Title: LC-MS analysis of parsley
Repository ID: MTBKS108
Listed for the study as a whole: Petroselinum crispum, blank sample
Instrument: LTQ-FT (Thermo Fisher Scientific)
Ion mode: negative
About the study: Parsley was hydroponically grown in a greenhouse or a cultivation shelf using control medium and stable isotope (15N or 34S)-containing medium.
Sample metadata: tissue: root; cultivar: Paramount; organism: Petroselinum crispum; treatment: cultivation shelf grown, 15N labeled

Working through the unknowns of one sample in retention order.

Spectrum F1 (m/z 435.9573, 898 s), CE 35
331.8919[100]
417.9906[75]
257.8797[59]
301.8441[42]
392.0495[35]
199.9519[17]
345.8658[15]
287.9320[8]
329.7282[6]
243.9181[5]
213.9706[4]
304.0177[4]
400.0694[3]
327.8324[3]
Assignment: Likely inorganic or metal-containing ion.

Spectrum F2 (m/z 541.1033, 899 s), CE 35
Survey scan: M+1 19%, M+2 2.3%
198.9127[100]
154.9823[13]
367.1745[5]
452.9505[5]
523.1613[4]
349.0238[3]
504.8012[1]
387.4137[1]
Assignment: Likely inorganic or metal-containing ion.

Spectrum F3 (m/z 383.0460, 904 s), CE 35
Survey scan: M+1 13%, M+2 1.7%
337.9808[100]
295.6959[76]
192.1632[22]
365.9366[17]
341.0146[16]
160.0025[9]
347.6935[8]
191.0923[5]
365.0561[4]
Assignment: Likely inorganic or metal-containing ion.

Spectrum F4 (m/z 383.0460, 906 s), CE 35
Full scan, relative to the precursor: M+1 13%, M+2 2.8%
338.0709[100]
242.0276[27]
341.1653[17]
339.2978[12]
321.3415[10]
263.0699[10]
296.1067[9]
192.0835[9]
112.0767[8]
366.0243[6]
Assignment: Ion formula probably C12H15O14-. This ion alone may not settle the call. Much of the strong signal is not assigned to this ion.

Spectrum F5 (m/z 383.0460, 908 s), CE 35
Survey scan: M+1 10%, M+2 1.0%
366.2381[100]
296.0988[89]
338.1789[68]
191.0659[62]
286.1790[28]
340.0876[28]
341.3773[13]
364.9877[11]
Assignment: Ion formula probably C12H15O14-. This ion alone may not settle the call. Much of the strong signal is not assigned to this ion.

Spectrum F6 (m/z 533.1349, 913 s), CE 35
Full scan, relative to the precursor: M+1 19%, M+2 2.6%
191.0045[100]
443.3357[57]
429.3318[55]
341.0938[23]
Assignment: Ion formula probably C18H29O18-. This scan alone may not settle the call.

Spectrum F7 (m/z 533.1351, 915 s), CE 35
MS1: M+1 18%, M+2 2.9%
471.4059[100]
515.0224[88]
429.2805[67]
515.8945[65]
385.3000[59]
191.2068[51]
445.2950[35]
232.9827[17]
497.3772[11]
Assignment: Ion formula probably C18H29O18-. This scan alone may not settle the call. Much of the strong signal is not assigned to this ion.

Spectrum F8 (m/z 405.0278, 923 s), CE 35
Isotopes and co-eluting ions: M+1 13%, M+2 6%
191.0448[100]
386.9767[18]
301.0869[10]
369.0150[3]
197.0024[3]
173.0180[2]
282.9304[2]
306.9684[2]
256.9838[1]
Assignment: Tentative formulas, best first: C10H17N2O11S2- (65% of fragment height).

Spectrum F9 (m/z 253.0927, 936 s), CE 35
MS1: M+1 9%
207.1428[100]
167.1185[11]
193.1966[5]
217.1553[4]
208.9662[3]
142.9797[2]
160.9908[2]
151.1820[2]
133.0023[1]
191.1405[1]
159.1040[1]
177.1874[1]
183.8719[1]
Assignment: Ion formula probably C9H17O8-. This scan alone may not settle the call. Much of the strong signal is not assigned to this ion.

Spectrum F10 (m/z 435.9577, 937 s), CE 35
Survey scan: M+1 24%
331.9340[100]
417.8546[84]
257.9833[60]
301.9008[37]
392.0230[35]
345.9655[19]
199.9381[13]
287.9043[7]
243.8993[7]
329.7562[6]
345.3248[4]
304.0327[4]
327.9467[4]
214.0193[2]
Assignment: Likely inorganic or metal-containing ion.

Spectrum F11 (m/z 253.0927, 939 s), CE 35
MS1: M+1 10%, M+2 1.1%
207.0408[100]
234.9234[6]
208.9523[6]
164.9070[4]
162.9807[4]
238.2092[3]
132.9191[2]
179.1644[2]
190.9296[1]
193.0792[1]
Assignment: Ion formula probably C9H17O8-. This scan alone may not settle the call. Much of the strong signal is not assigned to this ion.

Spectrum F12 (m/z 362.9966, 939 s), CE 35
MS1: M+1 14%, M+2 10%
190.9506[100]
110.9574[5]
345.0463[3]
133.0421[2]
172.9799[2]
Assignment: Likely inorganic or metal-containing ion.

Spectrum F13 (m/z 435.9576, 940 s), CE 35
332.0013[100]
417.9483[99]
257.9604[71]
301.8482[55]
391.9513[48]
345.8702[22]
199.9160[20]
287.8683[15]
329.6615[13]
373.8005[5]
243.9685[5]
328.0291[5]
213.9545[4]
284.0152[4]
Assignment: Likely inorganic or metal-containing ion.

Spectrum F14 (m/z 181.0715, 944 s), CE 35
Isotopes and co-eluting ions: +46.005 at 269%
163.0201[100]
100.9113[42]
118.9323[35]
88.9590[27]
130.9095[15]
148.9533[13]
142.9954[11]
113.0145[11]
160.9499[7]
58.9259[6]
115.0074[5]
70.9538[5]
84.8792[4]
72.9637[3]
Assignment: Ion formula probably C6H13O6-. Much of the strong signal is not assigned to this ion.

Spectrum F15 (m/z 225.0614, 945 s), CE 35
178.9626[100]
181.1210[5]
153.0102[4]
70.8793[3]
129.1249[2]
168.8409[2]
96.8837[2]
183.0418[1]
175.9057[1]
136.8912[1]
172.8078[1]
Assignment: Ion formula probably C7H13O8-. This ion alone may not settle the call. Much of the strong signal is not assigned to this ion.

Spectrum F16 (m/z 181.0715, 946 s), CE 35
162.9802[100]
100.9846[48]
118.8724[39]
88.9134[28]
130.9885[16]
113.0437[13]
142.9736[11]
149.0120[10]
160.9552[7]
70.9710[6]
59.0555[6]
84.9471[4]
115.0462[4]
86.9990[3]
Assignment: Ion formula probably C6H13O6-. This scan alone may not settle the call. Much of the strong signal is not assigned to this ion. The spectrum may be mixed.

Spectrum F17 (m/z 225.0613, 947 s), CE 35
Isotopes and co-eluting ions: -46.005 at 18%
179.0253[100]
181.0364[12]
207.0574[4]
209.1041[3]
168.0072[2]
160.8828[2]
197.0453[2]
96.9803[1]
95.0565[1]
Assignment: Ion formula probably C7H13O8-. This ion alone may not settle the call. Much of the strong signal is not assigned to this ion.

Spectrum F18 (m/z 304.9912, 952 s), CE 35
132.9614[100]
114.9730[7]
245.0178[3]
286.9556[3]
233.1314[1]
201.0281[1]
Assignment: Tentative formulas, best first: C11H11Cl2N2O2S- (69% of fragment height).

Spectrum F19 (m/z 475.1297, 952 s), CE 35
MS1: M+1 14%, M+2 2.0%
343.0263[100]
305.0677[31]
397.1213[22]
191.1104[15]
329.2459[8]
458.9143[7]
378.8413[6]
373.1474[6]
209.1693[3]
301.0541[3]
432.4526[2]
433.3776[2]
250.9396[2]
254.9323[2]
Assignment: Tentative formulas, best first: C21H23N4O7S- (59% of fragment height).

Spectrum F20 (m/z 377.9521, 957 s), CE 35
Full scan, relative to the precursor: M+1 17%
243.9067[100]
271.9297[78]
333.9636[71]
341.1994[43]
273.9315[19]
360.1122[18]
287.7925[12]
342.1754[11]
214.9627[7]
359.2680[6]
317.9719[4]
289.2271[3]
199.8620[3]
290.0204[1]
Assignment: Likely inorganic or metal-containing ion.

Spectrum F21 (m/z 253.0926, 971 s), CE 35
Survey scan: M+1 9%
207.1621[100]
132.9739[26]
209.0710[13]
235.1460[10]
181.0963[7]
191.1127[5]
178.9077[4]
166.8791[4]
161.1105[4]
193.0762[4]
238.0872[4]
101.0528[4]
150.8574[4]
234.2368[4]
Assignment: Ion formula probably C9H17O8-. Much of the strong signal is not assigned to this ion.

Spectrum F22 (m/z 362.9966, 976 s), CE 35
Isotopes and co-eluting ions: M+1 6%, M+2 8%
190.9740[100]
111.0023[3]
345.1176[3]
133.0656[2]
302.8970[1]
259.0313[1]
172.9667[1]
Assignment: Likely inorganic or metal-containing ion. This scan alone may not settle the call.

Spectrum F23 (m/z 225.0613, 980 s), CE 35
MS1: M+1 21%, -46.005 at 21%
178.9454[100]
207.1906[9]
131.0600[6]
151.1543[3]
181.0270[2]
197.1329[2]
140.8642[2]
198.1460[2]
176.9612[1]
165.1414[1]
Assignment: Ion formula probably C7H13O8-. This scan alone may not settle the call. Much of the strong signal is not assigned to this ion.

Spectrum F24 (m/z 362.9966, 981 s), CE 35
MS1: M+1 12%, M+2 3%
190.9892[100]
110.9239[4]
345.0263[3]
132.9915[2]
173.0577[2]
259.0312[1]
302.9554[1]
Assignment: Likely inorganic or metal-containing ion. This scan alone may not settle the call.

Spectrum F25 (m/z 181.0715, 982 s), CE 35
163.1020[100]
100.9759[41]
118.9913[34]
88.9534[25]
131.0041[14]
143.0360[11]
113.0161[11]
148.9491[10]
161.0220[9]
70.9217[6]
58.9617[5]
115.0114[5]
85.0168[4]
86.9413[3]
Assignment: Ion formula probably C6H13O6-. This scan alone may not settle the call. Much of the strong signal is not assigned to this ion. The spectrum may be mixed.

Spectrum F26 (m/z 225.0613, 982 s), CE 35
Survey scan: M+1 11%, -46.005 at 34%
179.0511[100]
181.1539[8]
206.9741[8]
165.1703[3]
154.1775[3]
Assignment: Ion formula probably C7H13O8-. Much of the strong signal is not assigned to this ion.

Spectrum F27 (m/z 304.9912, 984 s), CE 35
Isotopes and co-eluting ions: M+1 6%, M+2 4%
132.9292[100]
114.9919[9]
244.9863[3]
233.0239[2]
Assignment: Likely inorganic or metal-containing ion.

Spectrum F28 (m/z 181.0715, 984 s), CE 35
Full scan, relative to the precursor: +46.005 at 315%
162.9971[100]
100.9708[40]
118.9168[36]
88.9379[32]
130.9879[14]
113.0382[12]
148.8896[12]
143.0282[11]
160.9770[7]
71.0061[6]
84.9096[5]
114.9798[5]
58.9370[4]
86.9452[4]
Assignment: Ion formula probably C6H13O6-. This scan alone may not settle the call. Much of the strong signal is not assigned to this ion.

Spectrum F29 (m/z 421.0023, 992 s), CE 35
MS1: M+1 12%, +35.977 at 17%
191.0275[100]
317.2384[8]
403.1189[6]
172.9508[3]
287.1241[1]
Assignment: Tentative formulas, best first: C10H14O16P- (56% of fragment height). If right, neutral C10H15O16P, [M-H]-.
